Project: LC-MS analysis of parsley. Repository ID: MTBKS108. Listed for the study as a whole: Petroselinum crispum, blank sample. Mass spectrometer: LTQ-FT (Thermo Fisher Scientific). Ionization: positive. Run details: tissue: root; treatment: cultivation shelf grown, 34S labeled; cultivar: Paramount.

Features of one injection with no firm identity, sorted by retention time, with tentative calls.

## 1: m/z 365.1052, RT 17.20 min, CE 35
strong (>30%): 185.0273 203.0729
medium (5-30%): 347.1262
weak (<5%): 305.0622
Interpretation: Ranked ion formulas (unconfirmed): C18H19ClFN2O3+ (score 0.11, explains 67%).

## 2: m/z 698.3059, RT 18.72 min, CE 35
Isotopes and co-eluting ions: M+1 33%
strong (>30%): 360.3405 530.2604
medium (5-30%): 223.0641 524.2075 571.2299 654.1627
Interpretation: Ranked ion formulas (unconfirmed): C35H50NNaO10P+ (score 0.15, explains 91%).

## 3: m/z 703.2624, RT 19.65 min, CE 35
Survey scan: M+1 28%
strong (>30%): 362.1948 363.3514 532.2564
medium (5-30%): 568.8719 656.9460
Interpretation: Ranked ion formulas (unconfirmed): C26H48N4O14PS+ (score 0.16, explains 74%).

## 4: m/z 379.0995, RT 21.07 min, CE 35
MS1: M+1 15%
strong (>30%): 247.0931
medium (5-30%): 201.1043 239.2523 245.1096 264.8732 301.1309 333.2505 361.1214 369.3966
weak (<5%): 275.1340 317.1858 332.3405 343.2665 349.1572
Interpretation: Ranked ion formulas (unconfirmed): C12H20N4O8P+ (score 0.08, explains 33%).

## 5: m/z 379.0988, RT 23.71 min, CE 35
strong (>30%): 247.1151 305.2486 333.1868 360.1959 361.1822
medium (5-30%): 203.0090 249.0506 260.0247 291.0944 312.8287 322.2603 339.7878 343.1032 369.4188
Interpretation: No annotation.

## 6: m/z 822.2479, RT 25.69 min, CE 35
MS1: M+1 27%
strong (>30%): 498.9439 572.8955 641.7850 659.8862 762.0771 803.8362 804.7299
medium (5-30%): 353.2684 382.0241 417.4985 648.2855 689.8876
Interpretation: Tentative composition C34H46NO22+. What was isolated is the M+2 isotope of that ion.

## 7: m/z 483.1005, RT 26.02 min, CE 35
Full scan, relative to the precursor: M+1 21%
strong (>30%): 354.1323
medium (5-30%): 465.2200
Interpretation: Unassigned.

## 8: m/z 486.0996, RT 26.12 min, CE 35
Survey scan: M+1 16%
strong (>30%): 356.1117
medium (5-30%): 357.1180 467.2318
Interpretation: Ranked ion formulas (unconfirmed): C18H25KNO12+ (score 0.11, explains 75%).

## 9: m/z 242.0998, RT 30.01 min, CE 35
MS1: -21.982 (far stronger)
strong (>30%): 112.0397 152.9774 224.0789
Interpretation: Tentative composition C9H17NNaO5+. This ion alone may not settle the call. Some main peaks are unassigned, so the spectrum may be mixed.

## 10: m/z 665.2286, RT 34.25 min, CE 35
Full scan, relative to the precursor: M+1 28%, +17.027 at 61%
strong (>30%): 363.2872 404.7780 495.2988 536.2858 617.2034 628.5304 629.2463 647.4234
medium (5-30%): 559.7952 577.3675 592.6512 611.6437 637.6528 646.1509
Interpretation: Tentative composition C28H41O18+. Some main peaks are unassigned, so the spectrum may be mixed.

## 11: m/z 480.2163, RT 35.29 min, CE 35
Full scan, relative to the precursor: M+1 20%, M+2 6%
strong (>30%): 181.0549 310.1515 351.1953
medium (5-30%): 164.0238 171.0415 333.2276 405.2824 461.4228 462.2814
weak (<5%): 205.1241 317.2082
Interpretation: Ranked ion formulas (unconfirmed): C23H34N3O6S+ (score 0.29, explains 65%).

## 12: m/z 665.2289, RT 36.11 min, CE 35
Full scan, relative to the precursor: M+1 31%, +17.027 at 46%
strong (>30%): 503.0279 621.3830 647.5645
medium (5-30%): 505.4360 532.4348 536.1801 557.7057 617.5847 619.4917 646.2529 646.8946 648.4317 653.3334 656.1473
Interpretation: Tentative composition C28H41O18+. Some main peaks are unassigned, so the spectrum may be mixed.

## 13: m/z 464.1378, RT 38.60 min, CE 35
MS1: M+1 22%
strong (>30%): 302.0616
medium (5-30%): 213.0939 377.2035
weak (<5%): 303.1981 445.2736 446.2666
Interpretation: Ranked ion formulas (unconfirmed): C22H26NO8S+ (score 0.24, explains 59%).

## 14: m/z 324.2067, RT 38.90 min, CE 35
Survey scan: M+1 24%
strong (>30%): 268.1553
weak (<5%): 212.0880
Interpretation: Ion formula C20H26N3O+; adduct and structure open. This scan alone may not settle the call.

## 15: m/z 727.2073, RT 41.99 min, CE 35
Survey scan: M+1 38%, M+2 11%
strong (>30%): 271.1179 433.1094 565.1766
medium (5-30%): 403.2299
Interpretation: Tentative composition C32H39O19+.
Fragment ions: 271.1179 C13H19O6+ | 565.1766 C23H33O16+ loss of C9H6O3

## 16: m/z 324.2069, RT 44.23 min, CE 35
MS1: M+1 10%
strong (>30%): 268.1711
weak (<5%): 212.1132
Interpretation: Ion formula C20H26N3O+; adduct and structure open. This scan alone may not settle the call.

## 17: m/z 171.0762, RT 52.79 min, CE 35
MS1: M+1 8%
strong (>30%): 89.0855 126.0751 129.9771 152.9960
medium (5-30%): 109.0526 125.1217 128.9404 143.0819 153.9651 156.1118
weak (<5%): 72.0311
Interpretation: Mass differences fit CO to 143.0819. Low-mass fragments fit 143.0819 C6H11N2O2+.

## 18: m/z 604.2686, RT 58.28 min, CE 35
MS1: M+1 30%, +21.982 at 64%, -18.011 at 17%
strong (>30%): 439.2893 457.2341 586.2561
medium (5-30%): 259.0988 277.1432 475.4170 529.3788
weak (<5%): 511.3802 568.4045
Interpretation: Ranked ion formulas (unconfirmed): C30H42N3O8S+ (score 0.34, explains 72%).

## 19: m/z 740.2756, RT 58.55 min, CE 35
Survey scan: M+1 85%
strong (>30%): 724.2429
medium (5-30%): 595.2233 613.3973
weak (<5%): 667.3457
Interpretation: Unassigned.

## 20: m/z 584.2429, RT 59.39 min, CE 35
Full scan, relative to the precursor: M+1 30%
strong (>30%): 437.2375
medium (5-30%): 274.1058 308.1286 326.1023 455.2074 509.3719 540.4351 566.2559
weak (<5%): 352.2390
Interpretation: Ranked ion formulas (unconfirmed): C30H38N3O7S+ (score 0.13, explains 71%).

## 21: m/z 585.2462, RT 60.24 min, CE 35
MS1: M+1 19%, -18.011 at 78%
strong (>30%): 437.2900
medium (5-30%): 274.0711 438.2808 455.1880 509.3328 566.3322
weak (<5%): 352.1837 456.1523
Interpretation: Ranked ion formulas (unconfirmed): C22H43N4O10P2+ (score 0.27, explains 81%).

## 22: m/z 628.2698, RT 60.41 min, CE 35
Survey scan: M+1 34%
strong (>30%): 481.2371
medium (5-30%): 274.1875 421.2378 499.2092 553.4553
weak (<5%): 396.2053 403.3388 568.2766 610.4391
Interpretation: Not annotated.

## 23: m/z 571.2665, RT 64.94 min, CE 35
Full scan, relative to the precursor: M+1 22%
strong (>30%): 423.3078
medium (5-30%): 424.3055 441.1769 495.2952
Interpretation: Ranked ion formulas (unconfirmed): C22H45N4O9P2+ (score 0.23, explains 90%).

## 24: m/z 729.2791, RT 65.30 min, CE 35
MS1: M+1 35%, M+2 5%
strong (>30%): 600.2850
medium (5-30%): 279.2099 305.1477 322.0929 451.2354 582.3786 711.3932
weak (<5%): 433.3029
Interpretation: Ranked ion formulas (unconfirmed): C35H45N4O11S+ (score 0.09, explains 76%).

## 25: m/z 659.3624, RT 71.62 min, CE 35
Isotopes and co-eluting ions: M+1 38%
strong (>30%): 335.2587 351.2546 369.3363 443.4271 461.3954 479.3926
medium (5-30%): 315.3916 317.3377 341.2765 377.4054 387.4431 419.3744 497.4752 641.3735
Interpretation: Tentative composition C33H55O13+.

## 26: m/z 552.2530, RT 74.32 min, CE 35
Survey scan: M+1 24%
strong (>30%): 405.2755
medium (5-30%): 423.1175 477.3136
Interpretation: No confident match or formula.

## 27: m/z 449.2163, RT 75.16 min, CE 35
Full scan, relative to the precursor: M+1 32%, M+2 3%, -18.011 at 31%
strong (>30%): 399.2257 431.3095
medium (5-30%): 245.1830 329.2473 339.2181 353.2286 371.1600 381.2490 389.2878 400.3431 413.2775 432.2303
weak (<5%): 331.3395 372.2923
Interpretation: Tentative composition C24H33O8+. Some main peaks are unassigned, so the spectrum may be mixed.

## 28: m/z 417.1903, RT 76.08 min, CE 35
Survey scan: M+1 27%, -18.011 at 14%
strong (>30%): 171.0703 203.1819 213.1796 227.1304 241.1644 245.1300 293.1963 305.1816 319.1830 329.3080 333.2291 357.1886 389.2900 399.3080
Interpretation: Not annotated.

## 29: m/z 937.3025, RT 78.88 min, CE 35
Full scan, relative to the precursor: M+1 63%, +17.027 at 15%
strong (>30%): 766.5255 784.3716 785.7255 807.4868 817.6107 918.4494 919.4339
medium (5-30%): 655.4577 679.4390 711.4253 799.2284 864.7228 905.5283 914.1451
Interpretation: Tentative composition C36H57O28+. Some main peaks are unassigned, so the spectrum may be mixed.
